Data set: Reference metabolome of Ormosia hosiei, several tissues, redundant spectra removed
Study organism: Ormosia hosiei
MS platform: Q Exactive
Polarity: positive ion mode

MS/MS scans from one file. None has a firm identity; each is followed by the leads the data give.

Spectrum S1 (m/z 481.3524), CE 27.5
peak 181.050 I=999 = C9H9O4+
peak 139.039 I=781 = C7H7O3+
peak 69.071 I=310 = C5H9+
peak 169.050 I=282 = C8H9O4+
peak 81.071 I=265 = C6H9+
peak 445.331 I=261 = C28H45O4+ (loss of 2 H2O)
peak 153.055 I=230 = C8H9O3+
peak 83.086 I=223 = C6H11+
peak 309.299 I=220
peak 95.086 I=192 = C7H11+
peak 97.102 I=174 = C7H13+
peak 55.055 I=168 = C4H7+
peak 399.326 I=161 = C27H43O2+ (loss of CH6O4)
peak 427.321 I=138 = C28H43O3+ (loss of 3 H2O)
peak 463.345 I=132
peak 67.055 I=129 = C5H7+
peak 111.117 I=111 = C8H15+
peak 109.102 I=109 = C8H13+
peak 57.071 I=102 = C4H9+
peak 69.891 I=93
peak 137.060 I=84 = C8H9O2+
peak 99.045 I=83 = C5H7O2+
peak 93.070 I=76 = C7H9+
peak 71.086 I=75 = C5H11+
peak 119.086 I=75 = C9H11+
peak 151.039 I=72 = C8H7O3+
peak 127.039 I=70 = C6H7O3+
peak 107.086 I=66 = C8H11+
Annotation?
C28H49O6+; most likely C28H48O6 as [M+H]+. No structure assigned.

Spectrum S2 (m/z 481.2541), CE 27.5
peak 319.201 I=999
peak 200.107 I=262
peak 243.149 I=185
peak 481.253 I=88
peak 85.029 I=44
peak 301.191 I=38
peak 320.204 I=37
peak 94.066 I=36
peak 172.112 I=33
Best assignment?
Formula candidates: C24H37N2O8+ 0.59. Assuming C24H37N2O8+: fragments: 319.201 C18H27N2O3+, 243.149 C15H19N2O+, 200.107 C13H14NO+, 85.029 C4H5O2+. Neutral losses: C6H10O5 to 319.201.

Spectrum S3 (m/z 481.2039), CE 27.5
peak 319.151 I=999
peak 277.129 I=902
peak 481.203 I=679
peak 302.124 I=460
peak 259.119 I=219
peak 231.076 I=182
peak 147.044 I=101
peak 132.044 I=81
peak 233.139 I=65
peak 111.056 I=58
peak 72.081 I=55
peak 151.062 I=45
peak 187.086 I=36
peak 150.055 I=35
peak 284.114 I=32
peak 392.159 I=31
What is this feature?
Neutral losses: C6H10O5 to 319.151. Low-mass fragments fit 111.056 C5H7N2O+.

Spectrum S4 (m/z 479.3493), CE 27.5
peak 479.349 I=999 = C30H48NaO3+ precursor
peak 461.339 I=35 = C30H46NaO2+ (loss of H2O)
peak 253.016 I=9
peak 339.052 I=9
peak 367.816 I=9
peak 148.085 I=8
peak 219.107 I=8
Identity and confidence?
Ion formula probably C30H48NaO3+.

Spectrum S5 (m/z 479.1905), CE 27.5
peak 299.128 I=999 = C18H19O4+ (loss of C6H12O6)
peak 177.091 I=748 = C11H13O2+
peak 123.044 I=743 = C7H7O2+
peak 163.075 I=521 = C10H11O2+
peak 181.086 I=389 = C10H13O3+
peak 461.264 I=357
peak 317.137 I=332
peak 286.115 I=253
peak 355.154 I=252 = C21H23O5+ (loss of C3H8O5)
peak 81.071 I=207 = C6H9+
peak 105.070 I=207 = C8H9+
peak 167.070 I=205 = C9H11O3+
peak 149.060 I=202 = C9H9O2+
peak 147.044 I=189 = C9H7O2+
peak 91.055 I=186 = C7H7+
peak 93.070 I=174 = C7H9+
peak 189.091 I=155 = C12H13O2+
peak 323.127 I=150
peak 79.055 I=135 = C6H7+
peak 81.034 I=131 = C5H5O+
peak 151.075 I=128 = C9H11O2+
peak 341.138 I=121 = C20H21O5+ (loss of C4H10O5)
peak 67.055 I=120 = C5H7+
peak 85.029 I=120 = C4H5O2+
peak 95.086 I=118 = C7H11+
peak 163.039 I=113 = C9H7O3+
peak 107.086 I=111 = C8H11+
peak 121.101 I=105 = C9H13+
Identity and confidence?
Ion formula probably C24H31O10+.
Chance of each structure for C24H30O10 [M+H]+: 0.14 Oregonin, O=C(CCc1ccc(O)c(O)c1)CC(CCc1ccc(O)c(O)c1)OC1OCC(O)C(O)C1O; 0.06 COc1ccc(C2CCc3ccc(O)c(CCO)c3O2)c(OC2OC(CO)C(O)C(O)C2O)c1; 0.80 something else

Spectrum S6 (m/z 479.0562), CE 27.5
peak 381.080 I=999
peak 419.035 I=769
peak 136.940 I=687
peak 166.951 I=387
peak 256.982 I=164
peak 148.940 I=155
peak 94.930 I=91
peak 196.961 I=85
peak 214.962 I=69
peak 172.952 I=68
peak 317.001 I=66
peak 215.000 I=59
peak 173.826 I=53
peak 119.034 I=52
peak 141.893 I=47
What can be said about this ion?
Reads as inorganic or metal-containing ion.

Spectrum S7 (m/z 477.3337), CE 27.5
peak 477.333 I=999 = C30H46NaO3+ precursor
peak 447.286 I=21 = C28H40NaO3+ (loss of C2H6)
peak 373.019 I=13
peak 81.071 I=12 = C6H9+
peak 465.410 I=11
Annotation?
Ion formula probably C30H46NaO3+.
Chance of each structure for C30H46O3 [M+Na]+: 0.40 Elemonic acid, CC(C)=CCCC(C(=O)O)C1CCC2(C)C3=C(CCC12C)C1(C)CCC(=O)C(C)(C)C1CC3; 0.60 something else

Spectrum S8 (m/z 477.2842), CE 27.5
peak 459.272 I=999
peak 385.237 I=896 = C24H33O4+ (loss of C3H8O3)
peak 477.283 I=779 = C27H41O7+ precursor
peak 79.055 I=621 = C6H7+
peak 67.055 I=584 = C5H7+
peak 367.226 I=580 = C24H31O3+ (loss of C3H10O4)
peak 81.070 I=549 = C6H9+
peak 55.055 I=546 = C4H7+
peak 167.070 I=538 = C9H11O3+
peak 97.102 I=517 = C7H13+
peak 81.034 I=448 = C5H5O+
peak 91.055 I=441 = C7H7+
peak 93.070 I=387 = C7H9+
peak 107.049 I=368 = C7H7O+
peak 83.086 I=356 = C6H11+
peak 107.086 I=350 = C8H11+
peak 125.096 I=350 = C8H13O+
peak 105.070 I=343 = C8H9+
peak 95.050 I=340 = C6H7O+
peak 121.065 I=335 = C8H9O+
peak 267.159 I=320 = C15H23O4+
peak 95.086 I=310 = C7H11+
peak 403.247 I=305 = C24H35O5+ (loss of C3H6O2)
peak 119.086 I=238 = C9H11+
peak 193.122 I=234 = C12H17O2+
peak 131.085 I=230 = C10H11+
peak 145.065 I=228 = C10H9O+
peak 189.112 I=216 = C9H17O4+
What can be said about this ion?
Ion formula C27H41O7+; adduct and structure open.
